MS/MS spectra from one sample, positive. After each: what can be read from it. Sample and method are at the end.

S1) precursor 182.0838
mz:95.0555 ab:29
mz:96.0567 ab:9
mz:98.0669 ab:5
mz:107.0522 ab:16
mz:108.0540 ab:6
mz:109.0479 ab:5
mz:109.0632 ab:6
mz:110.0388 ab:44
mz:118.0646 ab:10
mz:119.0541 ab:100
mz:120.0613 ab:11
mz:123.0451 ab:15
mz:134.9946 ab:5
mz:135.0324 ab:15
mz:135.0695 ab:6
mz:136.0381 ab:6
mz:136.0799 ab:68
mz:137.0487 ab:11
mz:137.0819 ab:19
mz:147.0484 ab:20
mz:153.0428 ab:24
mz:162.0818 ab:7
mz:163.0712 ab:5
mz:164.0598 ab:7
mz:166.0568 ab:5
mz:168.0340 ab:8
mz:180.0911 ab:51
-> Mass differences fit CH2O2 to 136.0799, C2H5NO2 to 107.0522. Elutes at 30 s.

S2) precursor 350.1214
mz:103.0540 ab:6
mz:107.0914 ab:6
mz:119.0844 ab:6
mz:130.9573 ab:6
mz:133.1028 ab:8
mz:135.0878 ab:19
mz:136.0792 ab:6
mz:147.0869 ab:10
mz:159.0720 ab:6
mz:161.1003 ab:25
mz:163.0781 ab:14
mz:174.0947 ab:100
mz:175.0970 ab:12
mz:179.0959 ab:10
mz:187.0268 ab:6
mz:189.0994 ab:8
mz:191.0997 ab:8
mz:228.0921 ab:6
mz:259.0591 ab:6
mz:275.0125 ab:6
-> Ion formula probably C17H20NO7+. This ion alone may not settle the call. Much of the strong signal is not assigned to this ion. Elutes at 46 s.

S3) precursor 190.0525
mz:116.0582 ab:17
mz:130.0731 ab:6
mz:133.0878 ab:5
mz:142.0735 ab:7
mz:143.0716 ab:13 [C7H11O3+]
mz:144.0463 ab:13 [C6H10NOS+]
mz:146.0658 ab:6
mz:162.0191 ab:7
mz:162.0587 ab:100 [C6H12NO2S+]
mz:163.0608 ab:17
mz:170.0716 ab:6
mz:172.0769 ab:12
mz:177.0431 ab:13
-> Ion formula probably C7H12NO3S+. Elutes at 67 s.

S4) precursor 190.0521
mz:116.0547 ab:19
mz:134.0628 ab:7 [C5H12NOS+]
mz:142.0685 ab:3
mz:144.0465 ab:21 [C6H10NOS+]
mz:144.0780 ab:5
mz:145.0490 ab:3
mz:146.0672 ab:5
mz:146.1016 ab:3
mz:147.0623 ab:3
mz:155.9654 ab:3
mz:162.0592 ab:100 [C6H12NO2S+]
mz:163.0609 ab:9
mz:172.0253 ab:3
-> C7H12NO3S+; most likely C7H11NO3S as [M+H]+. No structure assigned. A better scan would help confirm this. Elutes at 81 s.
Possible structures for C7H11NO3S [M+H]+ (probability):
- CC(NC1CCSC1=O)C(=O)O: 0.10
- CC1(C)SCC(C(=O)O)N1C=O: 0.09
- 3-[formyl(methyl)amino]thiolane-3-carboxylic acid, CN(C=O)C1(C(=O)O)CCSC1: 0.04
- 3-formyl-5,5-dimethyl-1,3-thiazolidine-4-carboxylic acid, CC1(C)SCN(C=O)C1C(=O)O: 0.03
- 6,6-dimethyl-5-oxothiomorpholine-3-carboxylic acid, CC1(C)SCC(C(=O)O)NC1=O: 0.03
- not listed: 0.71

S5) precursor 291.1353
mz:132.0789 ab:6
mz:137.0574 ab:6
mz:144.0477 ab:9
mz:148.0082 ab:6
mz:160.0801 ab:6
mz:166.9999 ab:6
mz:174.1136 ab:6
mz:186.1201 ab:25
mz:192.0761 ab:7
mz:199.1263 ab:15
mz:200.0979 ab:6
mz:203.0940 ab:6
mz:214.1060 ab:19 [C10H16NO4+]
mz:219.9576 ab:6
mz:227.0779 ab:9
mz:227.1180 ab:44 [C14H15N2O+]
mz:228.1133 ab:9
mz:245.1335 ab:27
mz:246.1464 ab:7
mz:273.0601 ab:9
mz:273.1235 ab:100 [C15H17N2O3+]
mz:274.0840 ab:7
mz:274.1338 ab:26
mz:291.1338 ab:24 [C15H19N2O4+ precursor]
-> C15H19N2O4+; most likely C15H18N2O4 as [M+H]+. No structure assigned. A better scan would help confirm this. Elutes at 94 s.

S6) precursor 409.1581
mz:144.0842 ab:46
mz:156.0876 ab:41
mz:166.0751 ab:59
mz:170.0592 ab:36 [C11H8NO+]
mz:172.0775 ab:55
mz:183.0964 ab:20 [C5H15N2O5+]
mz:184.0781 ab:100
mz:185.0792 ab:19
mz:201.1044 ab:16
mz:202.0896 ab:27
mz:209.1091 ab:17
mz:212.0730 ab:25
mz:220.0796 ab:24 [C8H14NO6+]
mz:222.0921 ab:31 [C15H12NO+]
mz:225.0724 ab:15 [C6H13N2O7+]
mz:225.1015 ab:72 [C14H13N2O+]
mz:226.0798 ab:15
mz:229.0959 ab:29 [C13H13N2O2+]
mz:230.0832 ab:81
mz:233.1075 ab:37 [C16H13N2+]
mz:234.0947 ab:64 [C9H16NO6+]
mz:243.1129 ab:17 [C14H15N2O2+]
mz:247.1068 ab:37 [C13H15N2O3+]
mz:251.1224 ab:19 [C9H19N2O6+]
mz:266.0833 ab:26 [C16H12NO3+]
mz:274.1122 ab:15
mz:289.1142 ab:18
mz:314.0972 ab:20
-> C19H25N2O8+; most likely C19H24N2O8 as [M+H]+. No structure assigned. A better scan would help confirm this. Elutes at 109 s.

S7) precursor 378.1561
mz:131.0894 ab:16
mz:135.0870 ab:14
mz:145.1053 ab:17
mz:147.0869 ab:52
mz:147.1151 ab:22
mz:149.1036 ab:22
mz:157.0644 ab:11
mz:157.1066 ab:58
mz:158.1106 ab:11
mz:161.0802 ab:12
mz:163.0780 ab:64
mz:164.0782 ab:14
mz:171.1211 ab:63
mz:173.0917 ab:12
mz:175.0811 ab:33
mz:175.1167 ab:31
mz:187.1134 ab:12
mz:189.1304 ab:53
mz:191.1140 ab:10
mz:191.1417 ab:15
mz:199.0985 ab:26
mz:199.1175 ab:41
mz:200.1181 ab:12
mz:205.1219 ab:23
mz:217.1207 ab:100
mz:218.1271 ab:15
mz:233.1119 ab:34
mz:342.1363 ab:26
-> Mass differences fit 2 H2O to 342.1363. Elutes at 136 s.

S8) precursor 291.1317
mz:95.0914 ab:6
mz:109.1008 ab:5 [C8H13+]
mz:115.0654 ab:7
mz:119.0924 ab:6
mz:124.0968 ab:5
mz:128.1032 ab:6
mz:144.0821 ab:6 [C10H10N+]
mz:163.1118 ab:6 [C11H15O+]
mz:172.1051 ab:6
mz:175.0882 ab:6
mz:176.0952 ab:5
mz:183.0679 ab:7
mz:184.0772 ab:15 [C12H10NO+]
mz:186.1182 ab:13
mz:197.0805 ab:5 [C10H13O4+]
mz:199.1250 ab:18
mz:210.0918 ab:11 [C14H12NO+]
mz:211.1240 ab:7 [C14H15N2+]
mz:214.1113 ab:36
mz:227.1146 ab:33
mz:228.1165 ab:11
mz:229.1212 ab:8
mz:245.1247 ab:27
mz:246.1154 ab:5
mz:273.1215 ab:100 [C15H17N2O3+]
mz:274.1237 ab:44
mz:275.1212 ab:12
mz:289.1205 ab:5
-> C15H19N2O4+; most likely C15H18N2O4 as [M+H]+. No structure assigned. A better scan would help confirm this. Elutes at 140 s.
Possible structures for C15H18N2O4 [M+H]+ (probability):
- Cc1[nH]c(C(=O)O)c(C)c1Cc1c(C)[nH]c(C(=O)O)c1C: 0.25
- Cc1c(Cc2[nH]c(C(=O)O)c(C)c2C)[nH]c(C(=O)O)c1C: 0.05
- COc1ccc2nc(CC(C)(C)CC(=O)O)c[n+]([O-])c2c1: 0.03
- not listed: 0.67

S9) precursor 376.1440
mz:117.0754 ab:7
mz:119.0906 ab:16
mz:135.0863 ab:19
mz:145.1088 ab:10
mz:147.0840 ab:79 [C7H15OS+]
mz:148.0929 ab:11
mz:149.1004 ab:17 [C7H17OS+]
mz:150.0970 ab:6
mz:156.0919 ab:8
mz:159.1233 ab:7
mz:163.0785 ab:100 [C7H15O2S+]
mz:163.1162 ab:12 [C8H19OS+]
mz:164.0833 ab:7
mz:172.0888 ab:8
mz:173.1015 ab:16
mz:175.0779 ab:18 [C8H15O2S+]
mz:175.1116 ab:8 [C12H15O+]
mz:177.0876 ab:7
mz:177.1293 ab:9 [C9H21OS+]
mz:187.1124 ab:12 [C13H15O+]
mz:189.1313 ab:20 [C10H21OS+]
mz:191.1088 ab:23 [C9H19O2S+]
mz:199.1134 ab:21
mz:205.1206 ab:31 [C13H17O2+]
mz:215.1060 ab:27 [C14H15O2+]
mz:217.1228 ab:30 [C14H17O2+]
mz:233.1217 ab:51 [C11H21O3S+]
mz:235.1277 ab:9
-> Ion formula probably C16H26NO7S+. A better scan would help confirm this. Elutes at 141 s.

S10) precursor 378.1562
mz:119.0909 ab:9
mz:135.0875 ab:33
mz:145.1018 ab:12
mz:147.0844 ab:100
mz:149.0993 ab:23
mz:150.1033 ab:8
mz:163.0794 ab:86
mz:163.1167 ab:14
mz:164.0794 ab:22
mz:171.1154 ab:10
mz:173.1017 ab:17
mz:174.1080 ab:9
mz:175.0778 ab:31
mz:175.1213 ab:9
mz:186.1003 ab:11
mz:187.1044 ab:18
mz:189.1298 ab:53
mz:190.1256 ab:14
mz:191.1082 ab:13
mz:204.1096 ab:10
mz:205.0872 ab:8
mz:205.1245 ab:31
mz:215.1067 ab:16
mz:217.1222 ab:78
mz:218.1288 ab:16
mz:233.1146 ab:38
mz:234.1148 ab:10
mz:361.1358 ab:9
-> Mass differences fit C8H13NO5 to 175.0778. Small ions: 145.1018 C11H13+. Elutes at 143 s.

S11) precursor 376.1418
mz:119.0895 ab:15 [C6H15S+]
mz:135.0843 ab:42 [C6H15OS+]
mz:145.0672 ab:7 [C7H13OS+]
mz:145.1004 ab:7 [C11H13+]
mz:147.0849 ab:78 [C7H15OS+]
mz:149.1021 ab:21
mz:159.1190 ab:13 [C9H19S+]
mz:161.0995 ab:19 [C8H17OS+]
mz:161.1369 ab:9 [C9H21S+]
mz:163.0788 ab:100 [C7H15O2S+]
mz:163.1161 ab:21 [C8H19OS+]
mz:164.0836 ab:16
mz:172.0921 ab:9
mz:173.1024 ab:16
mz:175.0798 ab:24 [C8H15O2S+]
mz:175.1134 ab:8 [C9H19OS+]
mz:177.0935 ab:8 [C8H17O2S+]
mz:187.1119 ab:66 [C13H15O+]
mz:188.1051 ab:7 [C12H14NO+]
mz:189.1277 ab:25 [C13H17O+]
mz:191.1060 ab:34 [C12H15O2+]
mz:205.1250 ab:43 [C10H21O2S+]
mz:207.1453 ab:7
mz:209.1172 ab:24 [C12H17O3+]
mz:215.1068 ab:46 [C14H15O2+]
mz:217.1263 ab:23 [C11H21O2S+]
mz:233.1166 ab:61 [C14H17O3+]
mz:314.1110 ab:7
-> Ion formula probably C16H26NO7S+. Elutes at 148 s.

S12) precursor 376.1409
mz:97.0749 ab:11
mz:105.0765 ab:19
mz:107.0920 ab:82
mz:121.1053 ab:48
mz:131.0901 ab:30 [C7H15S+]
mz:141.0235 ab:35
mz:147.0840 ab:17 [C7H15OS+]
mz:149.0999 ab:100 [C7H17OS+]
mz:159.0877 ab:16
mz:159.1184 ab:18 [C9H19S+]
mz:161.0990 ab:24 [C8H17OS+]
mz:163.0778 ab:29 [C7H15O2S+]
mz:163.1125 ab:12 [C11H15O+]
mz:167.1118 ab:98
mz:173.0946 ab:15 [C12H13O+]
mz:175.1156 ab:10 [C9H19OS+]
mz:178.0959 ab:13
mz:179.0639 ab:11
mz:187.1121 ab:23 [C13H15O+]
mz:189.0907 ab:13 [C12H13O2+]
mz:191.0964 ab:13
mz:203.1156 ab:11
mz:205.1227 ab:16 [C13H17O2+]
mz:209.1148 ab:20 [C12H17O3+]
mz:215.1056 ab:15 [C14H15O2+]
mz:231.0973 ab:10
mz:233.1161 ab:32 [C14H17O3+]
mz:358.1249 ab:10
-> C16H26NO7S+; most likely C16H25NO7S as [M+H]+. No structure assigned. A better scan would help confirm this. Elutes at 159 s.

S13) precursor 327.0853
mz:109.1101 ab:2
mz:119.0966 ab:2
mz:125.0727 ab:3
mz:134.0527 ab:11
mz:147.1190 ab:2
mz:150.0052 ab:2
mz:155.0945 ab:2
mz:165.0300 ab:11 [C7H5N2O3+]
mz:178.0788 ab:2
mz:182.0122 ab:4
mz:182.0513 ab:100
mz:183.0457 ab:5
mz:184.0442 ab:4
mz:189.0898 ab:2
mz:192.0957 ab:2
mz:192.9936 ab:2
mz:203.0985 ab:2
mz:207.9764 ab:4
mz:208.0297 ab:62
mz:209.0361 ab:10
mz:210.0224 ab:3
mz:213.0786 ab:3
mz:228.1804 ab:2
mz:233.0414 ab:2
-> Tentatively CSc1nc(NC(=O)NC(C(=O)O)C(C)O)c2[nH]cnc2n1 (C11H14N6O4S, [M+H]+). Elutes at 166 s.
Possible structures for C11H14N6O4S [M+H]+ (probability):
- CSc1nc(NC(=O)NC(C(=O)O)C(C)O)c2[nH]cnc2n1: 0.52
- not listed: 0.48

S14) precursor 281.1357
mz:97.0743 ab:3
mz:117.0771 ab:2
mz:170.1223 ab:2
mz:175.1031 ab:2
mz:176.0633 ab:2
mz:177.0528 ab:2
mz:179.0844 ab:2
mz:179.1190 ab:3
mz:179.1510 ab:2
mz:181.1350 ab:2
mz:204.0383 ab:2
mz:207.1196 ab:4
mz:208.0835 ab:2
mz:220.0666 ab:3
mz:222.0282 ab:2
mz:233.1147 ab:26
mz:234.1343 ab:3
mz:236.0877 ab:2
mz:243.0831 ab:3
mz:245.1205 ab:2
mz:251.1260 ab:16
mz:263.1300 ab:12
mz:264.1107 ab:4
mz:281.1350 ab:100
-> Mass differences fit NH3 to 264.1107, CH2O to 251.1260. Elutes at 175 s.

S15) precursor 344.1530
mz:105.0755 ab:10
mz:107.0927 ab:11
mz:119.0921 ab:16
mz:121.1046 ab:18
mz:123.0874 ab:10
mz:126.0275 ab:11
mz:131.0908 ab:14
mz:133.1050 ab:12 [C7H17S+]
mz:135.0846 ab:47 [C6H15OS+]
mz:136.0886 ab:12
mz:145.1041 ab:17 [C8H17S+]
mz:149.1018 ab:28
mz:149.1336 ab:16 [C11H17+]
mz:159.0851 ab:13
mz:159.1210 ab:32 [C9H19S+]
mz:163.1517 ab:22
mz:165.0945 ab:14 [C7H17O2S+]
mz:173.0980 ab:11 [C9H17OS+]
mz:173.1381 ab:42
mz:175.1177 ab:14
mz:177.0999 ab:15
mz:177.1310 ab:59 [C9H21OS+]
mz:183.1170 ab:12 [C14H15+]
mz:191.1445 ab:100
mz:192.1495 ab:14
mz:201.1297 ab:34 [C11H21OS+]
mz:219.1393 ab:91
mz:220.1410 ab:24
-> Ion formula probably C16H26NO5S+. Elutes at 176 s.

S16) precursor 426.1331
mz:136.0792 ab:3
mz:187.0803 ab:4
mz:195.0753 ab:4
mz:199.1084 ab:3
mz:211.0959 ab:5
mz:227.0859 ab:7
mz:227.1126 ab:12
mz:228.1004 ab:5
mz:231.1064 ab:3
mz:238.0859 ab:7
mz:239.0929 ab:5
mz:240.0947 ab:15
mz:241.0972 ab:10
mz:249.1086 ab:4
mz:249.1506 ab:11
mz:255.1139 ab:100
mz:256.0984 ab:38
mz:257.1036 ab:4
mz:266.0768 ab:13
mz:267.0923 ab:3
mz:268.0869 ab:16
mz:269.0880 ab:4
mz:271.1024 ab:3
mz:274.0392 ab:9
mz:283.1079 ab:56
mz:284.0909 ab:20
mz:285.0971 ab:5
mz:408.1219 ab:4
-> Candidate ion formulas, none certain: C21H25NNaO5S+, score 0.12. Elutes at 181 s.

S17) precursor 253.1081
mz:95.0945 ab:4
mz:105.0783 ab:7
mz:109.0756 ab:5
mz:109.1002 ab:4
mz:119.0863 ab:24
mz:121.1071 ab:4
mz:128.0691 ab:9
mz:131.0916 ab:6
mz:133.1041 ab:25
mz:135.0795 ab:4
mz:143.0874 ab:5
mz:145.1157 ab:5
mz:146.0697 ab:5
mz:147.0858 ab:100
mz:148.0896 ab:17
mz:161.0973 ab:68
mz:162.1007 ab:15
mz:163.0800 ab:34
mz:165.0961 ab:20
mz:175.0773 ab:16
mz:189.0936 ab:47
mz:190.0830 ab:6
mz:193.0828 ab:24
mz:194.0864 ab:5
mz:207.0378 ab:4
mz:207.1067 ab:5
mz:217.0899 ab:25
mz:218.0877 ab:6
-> Mass differences fit CH2O2 + H2O to 189.0936. Small ions: 119.0863 C9H11+. Elutes at 186 s.

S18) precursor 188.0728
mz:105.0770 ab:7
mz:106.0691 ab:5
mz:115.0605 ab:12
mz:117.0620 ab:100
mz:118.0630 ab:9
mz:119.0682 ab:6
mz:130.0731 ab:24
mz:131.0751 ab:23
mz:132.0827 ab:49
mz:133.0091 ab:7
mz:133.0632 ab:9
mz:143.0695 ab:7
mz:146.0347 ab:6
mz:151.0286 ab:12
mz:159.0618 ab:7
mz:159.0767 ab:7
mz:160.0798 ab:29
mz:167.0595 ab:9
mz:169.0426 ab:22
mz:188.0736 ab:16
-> Candidate ion formulas, none certain: C8H14NO2S+, score 0.30. Elutes at 193 s.

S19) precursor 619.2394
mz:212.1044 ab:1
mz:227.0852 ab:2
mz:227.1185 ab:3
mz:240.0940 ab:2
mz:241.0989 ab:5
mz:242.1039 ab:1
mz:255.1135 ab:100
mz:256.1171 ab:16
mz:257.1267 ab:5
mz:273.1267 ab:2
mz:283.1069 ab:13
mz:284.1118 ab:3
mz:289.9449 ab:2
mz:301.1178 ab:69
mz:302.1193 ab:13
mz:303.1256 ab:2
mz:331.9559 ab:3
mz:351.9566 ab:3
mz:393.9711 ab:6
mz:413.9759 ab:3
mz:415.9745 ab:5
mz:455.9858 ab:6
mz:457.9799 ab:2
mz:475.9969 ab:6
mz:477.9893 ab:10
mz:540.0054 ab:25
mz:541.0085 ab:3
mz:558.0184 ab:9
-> Ion formula probably C30H37N2O12+. What was isolated is the M+2 isotope of that ion. Elutes at 206 s.

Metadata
Source given for the study: animalia
Instrument: maXis
Preparation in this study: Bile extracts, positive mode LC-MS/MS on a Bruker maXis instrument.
Method: positive mode LC-MS/MS, maXis
Material: bile
Project: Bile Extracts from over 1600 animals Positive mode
Tags: Bile Acids, Animals, Bile Salts
Accession: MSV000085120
